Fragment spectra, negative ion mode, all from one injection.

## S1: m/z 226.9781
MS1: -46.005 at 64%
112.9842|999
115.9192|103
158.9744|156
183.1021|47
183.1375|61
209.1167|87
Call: Reads as inorganic or metal-containing ion. This scan alone may not settle the call. tR 16.6 min. Collision energy 21.5.

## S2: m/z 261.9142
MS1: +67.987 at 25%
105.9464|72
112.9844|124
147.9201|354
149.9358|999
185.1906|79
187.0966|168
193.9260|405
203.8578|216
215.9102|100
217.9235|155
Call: Reads as inorganic or metal-containing ion. tR 16.5 min. Collision energy 21.5.

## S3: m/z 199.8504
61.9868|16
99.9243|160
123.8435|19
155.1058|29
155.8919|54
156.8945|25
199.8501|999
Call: Reads as inorganic or metal-containing ion. tR 16.6 min. Collision energy 21.5.

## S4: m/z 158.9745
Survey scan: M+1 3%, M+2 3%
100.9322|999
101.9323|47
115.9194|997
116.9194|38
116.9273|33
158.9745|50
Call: Reads as inorganic or metal-containing ion. tR 16.6 min. Collision energy 21.5.

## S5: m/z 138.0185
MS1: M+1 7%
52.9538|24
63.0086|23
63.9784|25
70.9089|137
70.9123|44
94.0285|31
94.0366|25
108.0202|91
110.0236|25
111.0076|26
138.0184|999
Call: Reads as inorganic or metal-containing ion. This scan alone may not settle the call. tR 16.5 min. Collision energy 21.5.

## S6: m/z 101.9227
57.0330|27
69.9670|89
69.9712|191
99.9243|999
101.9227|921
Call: Reads as inorganic or metal-containing ion. The spectrum may be mixed. tR 16.5 min. Collision energy 21.5.

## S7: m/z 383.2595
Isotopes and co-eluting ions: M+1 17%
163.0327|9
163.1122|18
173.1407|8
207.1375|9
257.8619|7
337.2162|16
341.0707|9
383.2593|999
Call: Tentative composition C25H35O3-. tR 16.6 min. Collision energy 21.5.

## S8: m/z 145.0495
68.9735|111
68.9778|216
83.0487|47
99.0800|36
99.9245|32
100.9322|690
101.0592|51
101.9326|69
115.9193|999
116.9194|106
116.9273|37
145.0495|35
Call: Reads as inorganic or metal-containing ion. The spectrum may be mixed. tR 16.6 min. Collision energy 21.5.

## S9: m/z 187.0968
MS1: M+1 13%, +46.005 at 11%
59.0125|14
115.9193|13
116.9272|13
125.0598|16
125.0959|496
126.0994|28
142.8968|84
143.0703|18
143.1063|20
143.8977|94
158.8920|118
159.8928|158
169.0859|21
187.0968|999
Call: Reads as inorganic or metal-containing ion. This scan alone may not settle the call. tR 16.5 min. Collision energy 21.5.

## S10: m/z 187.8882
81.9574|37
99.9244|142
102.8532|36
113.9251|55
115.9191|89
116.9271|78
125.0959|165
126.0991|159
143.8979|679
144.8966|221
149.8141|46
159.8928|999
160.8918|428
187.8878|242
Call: Reads as inorganic or metal-containing ion. tR 16.5 min. Collision energy 21.5.

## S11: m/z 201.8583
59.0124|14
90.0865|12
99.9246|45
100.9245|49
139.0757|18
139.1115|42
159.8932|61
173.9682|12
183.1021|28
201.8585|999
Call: Reads as inorganic or metal-containing ion. The spectrum may be mixed. tR 16.5 min. Collision energy 21.5.

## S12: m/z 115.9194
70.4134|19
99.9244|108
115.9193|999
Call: Reads as inorganic or metal-containing ion. This scan alone may not settle the call. tR 16.6 min. Collision energy 21.5.

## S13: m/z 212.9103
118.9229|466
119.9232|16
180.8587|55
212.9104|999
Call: Reads as inorganic or metal-containing ion. tR 16.5 min. Collision energy 21.5.

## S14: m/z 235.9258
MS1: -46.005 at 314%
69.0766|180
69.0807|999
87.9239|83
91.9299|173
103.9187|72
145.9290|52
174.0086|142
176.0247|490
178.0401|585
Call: Reads as inorganic or metal-containing ion. This scan alone may not settle the call. tR 16.6 min. Collision energy 21.5.

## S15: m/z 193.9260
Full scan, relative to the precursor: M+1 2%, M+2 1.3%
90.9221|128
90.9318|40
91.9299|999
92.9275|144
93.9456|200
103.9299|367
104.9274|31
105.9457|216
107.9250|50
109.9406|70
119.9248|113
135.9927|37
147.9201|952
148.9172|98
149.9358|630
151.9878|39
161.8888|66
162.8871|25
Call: Reads as inorganic or metal-containing ion. tR 16.6 min. Collision energy 21.5.

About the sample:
Organism: Solanum lycopersicum
Acquired on: Thermo Q Exactive Plus Orbitrap
Study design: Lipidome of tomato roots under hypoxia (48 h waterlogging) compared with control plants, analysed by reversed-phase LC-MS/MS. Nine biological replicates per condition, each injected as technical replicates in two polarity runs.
Strain: Moneymaker
Material: roots
Method: C30 reversed phase, negative mode
Extract: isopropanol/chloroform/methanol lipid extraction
Treatment: control (no waterlogging)
Study: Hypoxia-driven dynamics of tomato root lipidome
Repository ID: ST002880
